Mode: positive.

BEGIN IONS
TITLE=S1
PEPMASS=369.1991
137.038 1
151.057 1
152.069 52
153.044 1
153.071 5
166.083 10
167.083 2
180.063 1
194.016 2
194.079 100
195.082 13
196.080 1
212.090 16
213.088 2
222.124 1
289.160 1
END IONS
Best ion formula, uncertain: C21H30NaO4+. Another ion of the same compound would help confirm this. Much of the strong signal is not assigned to this ion. It comes off at 3.7 min.

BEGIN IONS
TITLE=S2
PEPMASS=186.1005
103.049 7
104.050 3
108.090 1
115.053 3 C9H7+
117.051 2
118.061 4
128.052 3
129.055 3
130.062 15
140.049 1
143.058 3 C9H7N2+
144.067 11
145.062 3
146.055 4
146.824 1
147.056 2
155.058 3 C10H7N2+
156.057 2
157.005 1
157.074 5 C10H9N2+
158.075 1
159.090 12 C10H11N2+
160.068 1
160.091 2
170.032 2
170.070 24 C10H8N3+
171.077 42
172.080 5
183.074 1
184.086 17
186.101 100 C11H12N3+ precursor
END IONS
Likely formula C11H11N3 ([M+H]+, ion C11H12N3+). Confidence 0.88. It comes off at 3.7 min.
Chance of each structure for C11H11N3 [M+H]+: N-methyl-5-phenylpyrimidin-2-amine, CNc1ncc(-c2ccccc2)cn1 0.38; not listed 0.62

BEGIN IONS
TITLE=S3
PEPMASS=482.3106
95.085 19 C7H11+
158.082 29
159.114 18 C12H15+
171.117 22 C13H15+
177.126 13 C12H17O+
187.100 13
195.117 13
197.131 31 C15H17+
199.140 22
207.119 14
209.131 41 C16H17+
211.145 42 C16H19+
212.153 14
213.166 18
223.147 25 C17H19+
224.124 14
225.129 17
225.162 12 C17H21+
227.141 38 C16H19O+
228.141 15
235.142 40
241.160 19
249.151 15
251.178 14 C19H23+
253.155 25 C18H21O+
261.164 17 C20H21+
293.214 16
317.222 35 C24H29+
318.225 14
335.155 14
335.230 100
336.227 25
353.243 48 C24H33O2+
410.267 52 C26H36NO3+
428.269 31
429.292 12
END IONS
Best ion formula, uncertain: C26H44NO7+. Another ion of the same compound would help confirm this. Confidence 0.75. It comes off at 3.8 min.

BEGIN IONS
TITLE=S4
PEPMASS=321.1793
98.094 3
105.069 5 C8H9+
108.033 2
108.077 77
109.079 4
122.095 5 C8H12N+
124.877 2
126.089 33 C7H12NO+
134.089 5
136.073 69
137.077 5
150.052 3
150.089 100 C9H12NO+
151.097 5 C6H15O4+
164.987 2
168.100 69 C9H14NO2+
169.107 9
178.084 51 C10H12NO2+
179.087 3
190.086 3
194.075 2
196.095 24 C10H14NO3+
201.126 3
209.143 2
233.161 18 C14H21N2O+
234.138 2
234.171 2
261.158 4 C15H21N2O2+
275.161 7
275.176 8
276.171 2
277.141 2
277.162 3
285.151 2
293.178 2
303.154 4
END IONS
Likely formula C17H24N2O4 ([M+H]+, ion C17H25N2O4+). Confidence 0.89. It comes off at 3.8 min.

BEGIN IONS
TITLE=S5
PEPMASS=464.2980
95.083 11
119.084 15 C9H11+
131.084 14 C10H11+
135.116 19 C10H15+
143.084 17 C11H11+
145.099 26 C11H13+
147.113 11
149.097 12
157.095 19
158.082 13
159.116 21 C12H15+
171.115 15 C13H15+
173.131 19 C13H17+
175.105 11
185.129 12
195.114 11 C15H15+
197.130 16 C15H17+
199.148 25 C15H19+
209.125 18
211.149 32
213.160 12 C16H21+
223.149 17
227.145 17
249.159 12
251.181 12 C12H27O5+
253.193 100 C19H25+
254.202 19
271.208 26
293.186 13
307.239 31 C23H31+
335.235 32 C24H31O+
336.239 13
337.255 21 C17H37O6+
353.242 12 C24H33O2+
410.249 14 C22H36NO6+
412.277 13
END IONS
Likely formula C26H41NO6 ([M+H]+, ion C26H42NO6+). Confidence 0.82. It comes off at 3.9 min.
Chance of each structure for C26H41NO6 [M+H]+: Glyco-delta22-omega-muricholic acid, CC(C=CC(=O)NCC(=O)O)C1CCC2C3C(O)C(O)C4CC(O)CCC4(C)C3CCC12C 0.11; CC(C=CC(=O)NCC(=O)O)C1CCC2C3C(O)CC4CC(O)CCC4(C)C3CC(O)C12C (in silico) 0.06; not listed 0.83

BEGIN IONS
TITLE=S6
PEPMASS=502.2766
133.095 5
155.107 6
157.103 6 C9H17S+
159.088 5
159.121 5
161.097 6 C8H17OS+
171.116 9 C13H15+
173.127 14
185.094 8 C13H13O+
187.114 7 C10H19OS+
187.145 9 C14H19+
191.137 9
199.142 7
199.179 5
202.120 6 C13H16NO+
205.121 5 C13H17O2+
209.102 5
209.135 6
212.107 8
213.112 5 C11H17O4+
223.117 6 C9H19O6+
235.145 5 C18H19+
261.147 6
317.134 6
350.269 6
353.226 6
354.248 5 C16H36NO7+
427.244 8 C23H39O5S+
445.271 6
473.329 6
474.360 6
484.261 6
485.228 7
499.331 8
500.277 12
502.276 100 C25H44NO7S+ precursor
END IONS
Best ion formula, uncertain: C25H44NO7S+. A better scan would help confirm this. Confidence 0.87. It comes off at 4.0 min.

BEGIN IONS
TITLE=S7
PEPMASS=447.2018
107.081 19
119.079 20
121.098 20
131.088 22 C7H15S+
133.102 31
143.079 21
145.102 18
157.096 20
158.079 52
159.114 30 C12H15+
163.108 22
169.100 25 C13H13+
173.128 20
175.110 29 C12H15O+
185.094 20 C13H13O+
185.133 40
187.107 39
189.124 36 C13H17O+
199.146 45 C15H19+
209.130 39 C16H17+
211.147 37 C16H19+
213.162 27 C16H21+
227.139 22 C16H19O+
241.190 17
253.195 100
254.200 23
271.205 63
277.186 20
295.201 39
313.218 27 C18H33O2S+
319.243 25
331.228 28 C18H35O3S+
337.253 52
411.177 36 C21H31O6S+
412.284 56
413.282 25
END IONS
Likely formula C21H34O8S ([M+H]+, ion C21H35O8S+). Likely class: Steroids and steroid derivatives. A better scan would help confirm this. Confidence 0.84. It comes off at 4.0 min.

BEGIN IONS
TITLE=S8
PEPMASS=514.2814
126.017 27 C5H4NO3+
131.083 12 C10H11+
143.082 12
145.099 13 C11H13+
147.119 12 C8H19S+
159.113 16
161.129 18
183.113 16
197.129 12 C15H17+
199.147 15 C15H19+
208.052 14
208.073 15 C14H10NO+
208.094 14 C11H14NO3+
209.127 11
211.146 25 C16H19+
215.140 22 C15H19O+
223.150 20
225.165 14 C14H25S+
227.139 41 C16H19O+
229.151 11
235.150 18
243.132 12
253.158 20
279.169 16 C20H23O+
307.247 21 C16H35O5+
317.225 36
335.237 100
336.238 25
352.157 15 C18H26NO4S+
353.244 41 C24H33O2+
354.248 15
460.251 40 C26H38NO4S+
461.251 13 C23H41O7S+
478.260 29 C26H40NO5S+
496.281 13
512.286 12
END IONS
Tentatively 7-oxo-taurodeoxycholate, CC(CCC(=O)NCCS(=O)(=O)O)C1CCC2C3C(=O)CC4CC(O)CCC4(C)C3CC(O)C12C or a related isomer (C26H43NO7S, [M+H]+). Confidence 0.50. It comes off at 4.0 min.
Chance of each structure for C26H43NO7S [M+H]+: 7-oxo-taurodeoxycholate, CC(CCC(=O)NCCS(=O)(=O)O)C1CCC2C3C(=O)CC4CC(O)CCC4(C)C3CC(O)C12C 0.24; CC(CCC(=O)NCCS(=O)(=O)O)C1CCC23C4C(CC(O)C12C)C1(C)CCC(O)CC1CC43O 0.07; CC(CCC(=O)NCCS(=O)(=O)O)C1CCC2C3C(=O)C(O)C4CC(O)CCC4(C)C3CCC12C (in silico) 0.03; not listed 0.66

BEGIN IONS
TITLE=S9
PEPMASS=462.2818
147.112 23
158.078 31
159.116 24 C12H15+
173.130 18 C13H17+
175.111 19 C12H15O+
183.115 25 C14H15+
185.132 22 C14H17+
197.132 32 C15H17+
199.148 31 C15H19+
209.130 26 C16H17+
211.145 38 C16H19+
215.144 24
223.147 23 C17H19+
227.143 36 C16H19O+
237.160 20 C18H21+
241.157 24 C17H21O+
243.138 23 C16H19O2+
253.195 32 C19H25+
271.205 19 C19H27O+
305.226 48 C23H29+
317.226 36 C24H29+
323.235 33 C23H31O+
333.219 34 C24H29O+
335.233 94 C24H31O+
336.245 27
349.212 22 C24H29O2+
351.229 100 C24H31O2+
352.233 30
353.245 52 C24H33O2+
369.239 62 C24H33O3+
370.243 19
387.253 18 C24H35O4+
410.266 22
426.261 42 C26H36NO4+
444.272 35 C26H38NO5+
462.284 20 C26H40NO6+ precursor
END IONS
Best ion formula, uncertain: C26H40NO6+. Confidence 0.89. It comes off at 4.1 min.

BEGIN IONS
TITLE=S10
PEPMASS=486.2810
109.097 15
119.086 11 C9H11+
131.082 13
133.099 21 C10H13+
135.082 9 C6H15OS+
145.102 13 C8H17S+
148.122 10
159.111 21
161.131 16 C12H17+
171.117 15 C13H15+
172.118 10
173.113 9
173.132 27 C13H17+
175.145 17
185.133 27 C11H21S+
187.143 29
189.163 9 C14H21+
191.144 11 C10H23OS+
197.124 16
199.141 15
201.167 13 C12H25S+
205.125 10 C10H21O2S+
205.152 11
207.132 11
219.141 37 C11H23O2S+
219.168 12
231.130 9
255.202 15
379.295 11
407.291 10
411.261 13
412.254 10
468.275 30 C25H42NO5S+
469.278 11
484.265 22
486.281 100 C25H44NO6S+ precursor
END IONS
Likely CC(CC(=O)NCCS(=O)(=O)O)C1CCC2C3C(O)CC4CC(O)CCC4(C)C3CCC12C or a close isomer (C25H43NO6S, [M+H]+). A better scan would help confirm this. Confidence 0.73. It comes off at 4.1 min.
Chance of each structure for C25H43NO6S [M+H]+: CC(CC(=O)NCCS(=O)(=O)O)C1CCC2C1C(C)CC1C2C(O)CC2CC(O)CCC21C 0.15; CC(CC(=O)NCCS(=O)(=O)O)C1CCC2C3C(O)CC4CC(O)CCC4(C)C3CCC12C 0.14; CC12CCC(O)CC1CCC1C2CC(O)C2(C)C(CCCC(=O)NCCS(=O)(=O)O)CCC12 0.04; not listed 0.67

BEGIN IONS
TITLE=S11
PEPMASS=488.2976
105.070 8 C8H9+
107.085 6 C8H11+
109.100 8 C8H13+
119.083 7
121.098 6
149.095 6 C10H13O+
157.095 7
159.110 5
161.135 13
169.104 7
173.134 11
175.117 6
175.150 6
185.128 11
187.145 11
199.112 6 C14H15O+
199.144 7
201.159 9
203.146 8
209.132 6 C16H17+
211.147 7 C16H19+
219.137 7 C14H19O2+
227.140 8
241.207 5
339.270 6
411.253 7 C26H35O4+
412.249 5
431.300 5
468.273 7
469.296 6
470.284 20 C26H41NNaO5+
472.302 5
485.242 15
485.276 16
486.283 39
488.297 100 C26H43NNaO6+ precursor
END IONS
The ion is C26H43NNaO6+. A better scan would help confirm this. Confidence 0.92. It comes off at 4.2 min.

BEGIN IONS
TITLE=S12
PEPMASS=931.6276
129.098 9
158.073 27
229.147 10
284.131 8 C10H22NO8+
287.143 10
287.196 55
288.165 12
288.200 11
319.241 18 C24H31+
333.216 11
335.237 32
337.244 23 C19H33N2O3+
338.251 9 C16H36NO6+
353.246 12 C24H33O2+
369.234 11 C19H33N2O5+
370.252 8 C27H32N+
410.267 16 C26H36NO3+
412.285 100
413.287 24
428.288 29
429.293 17
430.291 70 C26H40NO4+
431.292 27
444.269 24
445.275 17
446.286 24 C26H40NO5+
448.281 10 C29H38NO3+
448.305 11
462.229 12 C21H36NO10+
462.282 31 C26H40NO6+
463.277 12
464.313 13
465.283 10
466.308 11
484.260 42 C35H34NO+
486.292 10
END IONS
Tentatively glycocholic acid, CC(CCC(=O)NCC(=O)O)C1CCC2C3C(O)CC4CC(O)CCC4(C)C3CC(O)C12C or a related isomer (C26H43NO6, [2M+H]+). Another ion of the same compound would help confirm this. Confidence 0.52. It comes off at 4.2 min.

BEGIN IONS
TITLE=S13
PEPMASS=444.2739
109.101 15 C8H13+
157.100 17 C12H13+
173.092 15
173.132 22 C13H17+
175.110 14 C12H15O+
177.126 14 C12H17O+
183.116 27 C14H15+
197.130 19 C15H17+
199.145 20 C15H19+
209.130 39 C16H17+
211.144 20
213.122 14
215.141 26 C15H19O+
223.144 15
225.126 21 C16H17O+
225.161 23 C17H21+
227.142 64 C16H19O+
235.142 15
241.160 19
251.177 16 C19H23+
253.158 15 C18H21O+
267.172 15 C19H23O+
279.175 17
291.209 16 C22H27+
317.222 46 C24H29+
333.215 48 C24H29O+
335.234 100 C24H31O+
336.238 20
351.227 55 C24H31O2+
352.239 17
353.210 14
353.246 48 C24H33O2+
369.239 21 C24H33O3+
410.267 24
428.282 23
444.274 42 C26H38NO5+ precursor
END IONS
The ion is C26H38NO5+. A better scan would help confirm this. Confidence 0.94. It comes off at 4.3 min.

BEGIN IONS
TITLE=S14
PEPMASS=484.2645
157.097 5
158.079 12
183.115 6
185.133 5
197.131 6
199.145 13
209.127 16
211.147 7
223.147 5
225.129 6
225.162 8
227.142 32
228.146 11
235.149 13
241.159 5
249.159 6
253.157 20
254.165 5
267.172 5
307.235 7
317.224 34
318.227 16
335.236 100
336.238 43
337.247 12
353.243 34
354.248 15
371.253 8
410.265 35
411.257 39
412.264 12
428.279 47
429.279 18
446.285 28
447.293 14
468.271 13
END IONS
Mass differences fit C2H2O3 to 410.265. Tentative formulas, best first: C21H43NO9P+, score 0.32. It comes off at 4.3 min.

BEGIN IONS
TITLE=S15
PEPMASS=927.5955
158.080 4 C7H12NO3+
253.157 2
317.225 1
328.188 1
335.235 36 C24H31O+
336.238 10
337.247 2
353.246 6 C24H33O2+
354.249 2
371.255 3
410.266 24 C26H36NO3+
411.270 7
412.281 6 C26H38NO3+
413.284 1
428.277 22 C26H38NO4+
429.282 7
430.290 2
446.288 100 C26H40NO5+
447.292 28
448.297 6
464.298 40 C26H42NO6+
465.301 12
466.305 2
END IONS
Best ion formula, uncertain: C52H83N2O12+. Likely class: Steroids and steroid derivatives. Confidence 0.86. It comes off at 4.3 min.

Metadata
Source given for the study: animalia
Instrument: maXis
Preparation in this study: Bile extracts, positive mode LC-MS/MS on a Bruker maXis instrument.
Material: bile
Method: positive mode LC-MS/MS, maXis
Title: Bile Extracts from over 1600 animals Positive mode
